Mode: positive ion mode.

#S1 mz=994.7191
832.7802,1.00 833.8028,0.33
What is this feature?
Best ion formula, uncertain: C54H101NNaO13+. This ion alone may not settle the call. Eluted at 1393 s.

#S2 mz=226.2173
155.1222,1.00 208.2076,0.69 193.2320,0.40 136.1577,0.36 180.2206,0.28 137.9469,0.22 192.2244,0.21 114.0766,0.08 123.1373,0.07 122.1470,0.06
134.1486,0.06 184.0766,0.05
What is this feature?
Best ion formula, uncertain: C14H28NO+. This ion alone may not settle the call. Much of the strong signal is not assigned to this ion. Eluted at 1440 s.

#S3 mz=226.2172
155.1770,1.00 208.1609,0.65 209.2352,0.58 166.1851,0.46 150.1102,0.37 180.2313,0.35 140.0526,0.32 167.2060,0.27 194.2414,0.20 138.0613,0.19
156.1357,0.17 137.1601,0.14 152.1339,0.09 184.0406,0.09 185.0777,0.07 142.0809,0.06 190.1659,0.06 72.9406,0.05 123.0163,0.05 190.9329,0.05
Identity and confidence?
Best ion formula, uncertain: C14H28NO+. This ion alone may not settle the call. Much of the strong signal is not assigned to this ion. Eluted at 1523 s.

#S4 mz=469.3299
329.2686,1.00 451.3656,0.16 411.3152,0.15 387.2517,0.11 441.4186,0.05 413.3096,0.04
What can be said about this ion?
Best ion formula, uncertain: C28H46NaO4+. This scan alone may not settle the call. Eluted at 1524 s.

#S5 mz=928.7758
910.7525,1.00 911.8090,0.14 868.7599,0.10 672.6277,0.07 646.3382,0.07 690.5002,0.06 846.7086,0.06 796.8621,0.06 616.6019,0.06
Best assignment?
Best ion formula, uncertain: C54H107NO8P+. Eluted at 1595 s.

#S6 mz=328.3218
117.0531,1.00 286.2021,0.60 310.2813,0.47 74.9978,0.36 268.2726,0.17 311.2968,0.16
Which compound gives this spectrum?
Best ion formula, uncertain: C20H42NO2+. Much of the strong signal is not assigned to this ion. Eluted at 1621 s.

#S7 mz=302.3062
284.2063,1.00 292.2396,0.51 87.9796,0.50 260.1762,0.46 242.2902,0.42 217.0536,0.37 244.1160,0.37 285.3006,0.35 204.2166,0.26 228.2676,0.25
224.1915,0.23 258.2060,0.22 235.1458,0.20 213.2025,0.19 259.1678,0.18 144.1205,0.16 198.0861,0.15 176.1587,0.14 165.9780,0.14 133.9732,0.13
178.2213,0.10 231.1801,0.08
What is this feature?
Best ion formula, uncertain: C18H40NO2+. Much of the strong signal is not assigned to this ion. Eluted at 1623 s.

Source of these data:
Sample origin: Homo sapiens
Acquired on: LTQ Orbitrap Velos
Study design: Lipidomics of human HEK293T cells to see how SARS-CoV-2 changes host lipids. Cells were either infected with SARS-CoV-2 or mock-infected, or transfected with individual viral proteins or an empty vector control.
Time: 48 h
Strain: HEK293T
Material: cells
Treatment: viral protein NSP9 plasmid
Dataset: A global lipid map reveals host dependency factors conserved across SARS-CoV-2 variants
